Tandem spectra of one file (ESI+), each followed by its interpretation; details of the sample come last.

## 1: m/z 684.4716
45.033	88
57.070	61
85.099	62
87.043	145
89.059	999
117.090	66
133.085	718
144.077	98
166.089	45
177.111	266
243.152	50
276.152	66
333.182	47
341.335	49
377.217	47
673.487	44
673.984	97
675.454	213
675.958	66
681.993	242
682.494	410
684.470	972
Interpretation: Low-mass fragments fit 89.059 C4H9O2+, 87.043 C4H7O2+, 57.070 C4H9+, 45.033 C2H5O+. Possible markers: 89.059 (polyethylene glycol unit). No formula scored well. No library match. Observed at 12.5 min.

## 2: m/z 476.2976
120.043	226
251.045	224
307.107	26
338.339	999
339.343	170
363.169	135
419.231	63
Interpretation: The ion is C28H44O4P+. The selected precursor is its M+1 isotope peak. Observed at 12.2 min.

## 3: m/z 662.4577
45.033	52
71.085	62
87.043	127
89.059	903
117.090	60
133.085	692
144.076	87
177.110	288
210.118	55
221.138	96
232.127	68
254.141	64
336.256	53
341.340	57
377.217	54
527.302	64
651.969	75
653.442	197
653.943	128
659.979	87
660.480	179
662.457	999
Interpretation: Low-mass fragments fit 89.059 C4H9O2+, 87.043 C4H7O2+, 71.085 C5H11+, 45.033 C2H5O+. Possible markers: 89.059 (polyethylene glycol unit). No formula scored well. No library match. Observed at 12.6 min.

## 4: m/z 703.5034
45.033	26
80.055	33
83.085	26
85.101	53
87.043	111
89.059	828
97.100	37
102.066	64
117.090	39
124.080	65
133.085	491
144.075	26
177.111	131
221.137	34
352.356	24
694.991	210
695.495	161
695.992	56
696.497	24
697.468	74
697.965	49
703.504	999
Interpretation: Low-mass fragments fit 89.059 C4H9O2+, 87.043 C4H7O2+, 85.101 C6H13+. Possible markers: 89.059 (polyethylene glycol unit). No formula scored well. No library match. Observed at 12.5 min.

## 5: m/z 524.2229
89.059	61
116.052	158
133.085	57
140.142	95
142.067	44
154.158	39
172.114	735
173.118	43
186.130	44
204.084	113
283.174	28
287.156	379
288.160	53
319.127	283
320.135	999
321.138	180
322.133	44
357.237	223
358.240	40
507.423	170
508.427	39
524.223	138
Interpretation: Low-mass fragments fit 140.142 C9H18N+, 89.059 C4H9O2+. No formula scored well. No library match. Observed at 12.0 min.

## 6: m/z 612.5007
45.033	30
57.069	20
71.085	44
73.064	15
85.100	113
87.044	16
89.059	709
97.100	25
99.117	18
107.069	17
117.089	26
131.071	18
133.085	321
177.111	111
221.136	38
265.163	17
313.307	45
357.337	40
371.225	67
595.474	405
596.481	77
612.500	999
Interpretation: [M+NH4]+ of C32H66O9; a weak lead is CCCCCCCCCCCCCCCCOCCOCCOCCOCCOCCOCCOCCOCCO or something close to it. Class: Organooxygen compounds. Observed at 12.0 min.
Structure candidates for C32H66O9 [M+NH4]+, most likely first: CCCCCCCCCCCCCCCCOCCOCCOCCOCCOCCOCCOCCOCCO: 53% | other: 47%
Annotated peaks: 612.500 C32H70NO9+ precursor | 595.474 C32H67O9+ | 371.225 C16H35O9+ | 313.307 C20H41O2+ | 85.100 C6H13+ | 71.085 C5H11+ | 45.033 C2H5O+

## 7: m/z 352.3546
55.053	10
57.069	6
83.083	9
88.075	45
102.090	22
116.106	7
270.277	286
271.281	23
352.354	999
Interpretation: [M+H]+ of C23H45NO; a weak lead is N-cyclohexylheptadecanamide, CCCCCCCCCCCCCCCCC(=O)NC1CCCCC1 or something close to it. Observed at 12.3 min.
Structure candidates for C23H45NO [M+H]+, most likely first: N-cyclohexylheptadecanamide, CCCCCCCCCCCCCCCCC(=O)NC1CCCCC1: 68% | other: 32%
Annotated peaks: 352.354 C23H46NO+ precursor | 270.277 C17H36NO+ | 102.090 C5H12NO+ | 88.075 C4H10NO+

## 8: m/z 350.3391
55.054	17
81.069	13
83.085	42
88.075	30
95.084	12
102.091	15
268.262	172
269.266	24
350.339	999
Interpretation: C23H44NO+; most likely C23H43NO as [M+H]+. No structure assigned. Observed at 12.2 min.
Annotated peaks: 350.339 C23H44NO+ precursor | 268.262 C17H34NO+ | 102.091 C5H12NO+ | 95.084 C7H11+ | 88.075 C4H10NO+ | 83.085 C6H11+ | 81.069 C6H9+ | 55.054 C4H7+

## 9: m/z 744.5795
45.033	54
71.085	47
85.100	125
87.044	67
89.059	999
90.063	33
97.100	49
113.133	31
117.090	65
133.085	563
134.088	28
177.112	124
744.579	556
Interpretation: [M+NH4]+ of C38H78O12; a weak lead is CCCCCCCCCCCCCCCCOCCOCCOCCOCCOCCOCCOCCOCCOCCOCCOCCO or something close to it. Class: Organooxygen compounds. Observed at 11.9 min.
Structure candidates for C38H78O12 [M+NH4]+, most likely first: CCCCCCCCCCCCCCCCOCCOCCOCCOCCOCCOCCOCCOCCOCCOCCOCCO: 62% | other: 38%
Annotated peaks: 744.579 C38H82NO12+ precursor | 177.112 C8H17O4+ | 133.085 C6H13O3+ | 117.090 C6H13O2+ | 97.100 C7H13+ | 89.059 C4H9O2+ | 87.044 C4H7O2+ | 85.100 C6H13+ | 71.085 C5H11+ | 45.033 C2H5O+

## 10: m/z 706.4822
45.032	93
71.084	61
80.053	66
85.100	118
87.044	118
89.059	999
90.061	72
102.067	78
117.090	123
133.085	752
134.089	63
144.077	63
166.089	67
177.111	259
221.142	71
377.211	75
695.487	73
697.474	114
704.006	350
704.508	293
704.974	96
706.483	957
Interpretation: Low-mass fragments fit 89.059 C4H9O2+, 87.044 C4H7O2+, 85.100 C6H13+, 71.084 C5H11+, 45.032 C2H5O+. Possible markers: 89.059 (polyethylene glycol unit). No formula scored well. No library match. Observed at 12.5 min.

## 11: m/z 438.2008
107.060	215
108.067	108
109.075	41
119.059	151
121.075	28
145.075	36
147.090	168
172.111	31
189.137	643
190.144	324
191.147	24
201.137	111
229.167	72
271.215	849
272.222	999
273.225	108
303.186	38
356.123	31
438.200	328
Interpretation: Low-mass fragments fit 119.059 C7H7N2+, 107.060 C6H7N2+. Ranked ion formulas (unconfirmed): C24H28N3O5+ (92% of fragment height). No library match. Observed at 12.4 min.

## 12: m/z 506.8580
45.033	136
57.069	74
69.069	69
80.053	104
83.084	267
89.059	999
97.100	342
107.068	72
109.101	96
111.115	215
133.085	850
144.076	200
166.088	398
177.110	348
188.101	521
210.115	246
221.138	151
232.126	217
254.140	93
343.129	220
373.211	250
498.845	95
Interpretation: Low-mass fragments fit 111.115 C8H15+, 109.101 C8H13+, 97.100 C7H13+, 89.059 C4H9O2+, 83.084 C6H11+, 69.069 C5H9+, 57.069 C4H9+, 45.033 C2H5O+. Possible markers: 89.059 (polyethylene glycol unit). No formula scored well. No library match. Observed at 11.9 min.

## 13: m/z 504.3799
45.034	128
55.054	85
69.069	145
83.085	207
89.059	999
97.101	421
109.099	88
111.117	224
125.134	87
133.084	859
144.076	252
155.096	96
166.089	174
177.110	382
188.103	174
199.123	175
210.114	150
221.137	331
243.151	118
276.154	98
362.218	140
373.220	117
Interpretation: Low-mass fragments fit 111.117 C8H15+, 97.101 C7H13+, 89.059 C4H9O2+, 83.085 C6H11+, 69.069 C5H9+, 55.054 C4H7+, 45.034 C2H5O+. Possible markers: 89.059 (polyethylene glycol unit). No formula scored well. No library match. Observed at 11.9 min.

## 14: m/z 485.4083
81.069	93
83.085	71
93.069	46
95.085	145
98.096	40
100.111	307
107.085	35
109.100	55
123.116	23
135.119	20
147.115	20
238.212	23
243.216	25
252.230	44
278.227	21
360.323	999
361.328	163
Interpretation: Low-mass fragments fit 109.100 C8H13+, 100.111 C6H14N+, 95.085 C7H11+, 83.085 C6H11+. No formula scored well. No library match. Observed at 12.2 min.

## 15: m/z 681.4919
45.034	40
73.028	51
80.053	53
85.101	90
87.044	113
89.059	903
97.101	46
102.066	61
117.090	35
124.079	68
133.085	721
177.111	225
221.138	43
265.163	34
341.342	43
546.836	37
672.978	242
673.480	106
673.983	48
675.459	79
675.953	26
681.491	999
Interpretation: Low-mass fragments fit 97.101 C7H13+, 89.059 C4H9O2+, 87.044 C4H7O2+, 85.101 C6H13+, 73.028 C3H5O2+. Possible markers: 89.059 (polyethylene glycol unit). Ranked ion formulas (unconfirmed): C39H69O9+ (70% of fragment height). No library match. Observed at 12.5 min.

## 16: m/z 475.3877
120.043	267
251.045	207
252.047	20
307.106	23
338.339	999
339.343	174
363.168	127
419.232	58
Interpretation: Tentative composition C29H51N2O3+. Observed at 12.3 min.
Structure candidates for C29H50N2O3 [M+H]+, most likely first: 6-[(4-aminobenzoyl)-hexadecylamino]hexanoic acid, CCCCCCCCCCCCCCCCN(CCCCCC(=O)O)C(=O)c1ccc(N)cc1: 11% | other: 89%
Annotated peaks: 338.339 C22H44NO+

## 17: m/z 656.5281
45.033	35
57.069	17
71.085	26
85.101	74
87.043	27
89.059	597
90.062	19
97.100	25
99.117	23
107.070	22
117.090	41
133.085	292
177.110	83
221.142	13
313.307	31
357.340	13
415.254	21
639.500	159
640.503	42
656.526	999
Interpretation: [M+NH4]+ of C34H70O10; a weak lead is CCCCCCCCCCCCCCCCOCCOCCOCCOCCOCCOCCOCCOCCOCCO or something close to it. Class: Organooxygen compounds. Observed at 12.0 min.
Structure candidates for C34H70O10 [M+NH4]+, most likely first: CCCCCCCCCCCCCCCCOCCOCCOCCOCCOCCOCCOCCOCCOCCO: 68% | other: 32%
Annotated peaks: 656.526 C34H74NO10+ precursor | 639.500 C34H71O10+ | 313.307 C20H41O2+ | 117.090 C6H13O2+ | 97.100 C7H13+ | 87.043 C4H7O2+ | 85.101 C6H13+ | 71.085 C5H11+ | 45.033 C2H5O+

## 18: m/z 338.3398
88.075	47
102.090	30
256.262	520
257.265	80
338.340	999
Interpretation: [M+H]+ of C22H43NO; probably N-cyclohexylhexadecanamide, CCCCCCCCCCCCCCCC(=O)NC1CCCCC1 or a near isomer. Class: Fatty Acyls. Observed at 12.0 min.
Structure candidates for C22H43NO [M+H]+, most likely first: N-cyclohexylhexadecanamide, CCCCCCCCCCCCCCCC(=O)NC1CCCCC1: 75% | other: 25%
Annotated peaks: 338.340 C22H44NO+ precursor | 256.262 C16H34NO+ | 102.090 C5H12NO+ | 88.075 C4H10NO+

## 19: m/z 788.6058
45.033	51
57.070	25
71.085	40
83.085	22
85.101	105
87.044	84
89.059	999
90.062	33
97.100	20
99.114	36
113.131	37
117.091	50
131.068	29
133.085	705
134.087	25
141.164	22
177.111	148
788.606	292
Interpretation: [M+NH4]+ of C40H82O13; a weak lead is CCCCCCCCCCCCCCCCOCCOCCOCCOCCOCCOCCOCCOCCOCCOCCOCCOCCO or something close to it. Class: Organooxygen compounds. Observed at 11.9 min.
Structure candidates for C40H82O13 [M+NH4]+, most likely first: CCCCCCCCCCCCCCCCOCCOCCOCCOCCOCCOCCOCCOCCOCCOCCOCCOCCO: 38% | CCCCCCCCC(CCCCCC)COCCOCCOCCOCCOCCOCCOCCOCCOCCOCCOCCOCCO: 5% | CCCCCCCCCCCCC(CC)COCCOCCOCCOCCOCCOCCOCCOCCOCCOCCOCCOCCO: 4% | other: 53%
Annotated peaks: 788.606 C40H86NO13+ precursor | 177.111 C8H17O4+ | 133.085 C6H13O3+ | 117.091 C6H13O2+ | 89.059 C4H9O2+ | 87.044 C4H7O2+ | 85.101 C6H13+ | 71.085 C5H11+ | 45.033 C2H5O+

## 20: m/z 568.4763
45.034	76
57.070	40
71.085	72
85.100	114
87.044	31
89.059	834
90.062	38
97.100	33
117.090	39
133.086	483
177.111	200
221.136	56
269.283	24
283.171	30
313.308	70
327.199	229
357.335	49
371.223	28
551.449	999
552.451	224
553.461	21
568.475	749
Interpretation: [M+NH4]+ of C30H62O8; a weak lead is CCCCCCCCCCCCCCCCOCCOCCOCCOCCOCCOCCOCCO or something close to it. Class: Organooxygen compounds. Observed at 12.0 min.
Structure candidates for C30H62O8 [M+NH4]+, most likely first: CCCCCCCCCCCCCCCCOCCOCCOCCOCCOCCOCCOCCO: 67% | other: 33%
Annotated peaks: 568.475 C30H66NO8+ precursor | 551.449 C30H63O8+ | 327.199 C14H31O8+ | 85.100 C6H13+ | 71.085 C5H11+ | 45.034 C2H5O+

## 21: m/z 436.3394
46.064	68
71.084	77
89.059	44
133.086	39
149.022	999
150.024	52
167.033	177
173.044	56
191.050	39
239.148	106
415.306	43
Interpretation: C26H46NO4+; most likely C26H42O4 as [M+NH4]+. No structure assigned. Class: Benzene and substituted derivatives. Observed at 12.2 min.
Structure candidates for C26H42O4 [M+NH4]+, most likely first: Dinonyl phthalate, CCCCCCCCCOC(=O)c1ccccc1C(=O)OCCCCCCCCC: 10% | dinonan-2-yl benzene-1,3-dicarboxylate, CCCCCCCC(C)OC(=O)c1cccc(C(=O)OC(C)CCCCCCC)c1: 3% | Di(2,6-dimethyl-4-heptyl) phthalate, CC(C)CC(CC(C)C)OC(=O)c1ccccc1C(=O)OC(CC(C)C)CC(C)C: 3% | other: 84%
Annotated peaks: 167.033 C8H7O4+ | 149.022 C8H5O3+ | 71.084 C5H11+

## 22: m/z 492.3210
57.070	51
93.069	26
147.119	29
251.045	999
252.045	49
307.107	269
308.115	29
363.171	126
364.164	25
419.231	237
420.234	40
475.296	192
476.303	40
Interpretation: Tentatively bis(2,4-ditert-butylphenyl) hydrogen phosphate, CC(C)(C)c1ccc(OP(=O)(O)Oc2ccc(C(C)(C)C)cc2C(C)(C)C)c(C(C)(C)C)c1 (C28H43O4P, [M+NH4]+). Class: Organic phosphoric acids and derivatives. Observed at 12.3 min.
Structure candidates for C28H43O4P [M+NH4]+, most likely first: bis(2,4-ditert-butylphenyl) hydrogen phosphate, CC(C)(C)c1ccc(OP(=O)(O)Oc2ccc(C(C)(C)C)cc2C(C)(C)C)c(C(C)(C)C)c1: 61% | bis(2,6-ditert-butylphenyl) hydrogen phosphate, CC(C)(C)c1cccc(C(C)(C)C)c1OP(=O)(O)Oc1c(C(C)(C)C)cccc1C(C)(C)C: 4% | bis(3,5-ditert-butylphenyl) hydrogen phosphate, CC(C)(C)c1cc(OP(=O)(O)Oc2cc(C(C)(C)C)cc(C(C)(C)C)c2)cc(C(C)(C)C)c1: 3% | other: 32%
Annotated peaks: 475.296 C28H44O4P+ | 419.231 C24H36O4P+ | 363.171 C20H28O4P+ | 307.107 C16H20O4P+ | 251.045 C12H12O4P+ | 57.070 C4H9+

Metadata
Instrument: ESI-qQTOF Impact II
Medium: A1 medium
Run type: medium control
Data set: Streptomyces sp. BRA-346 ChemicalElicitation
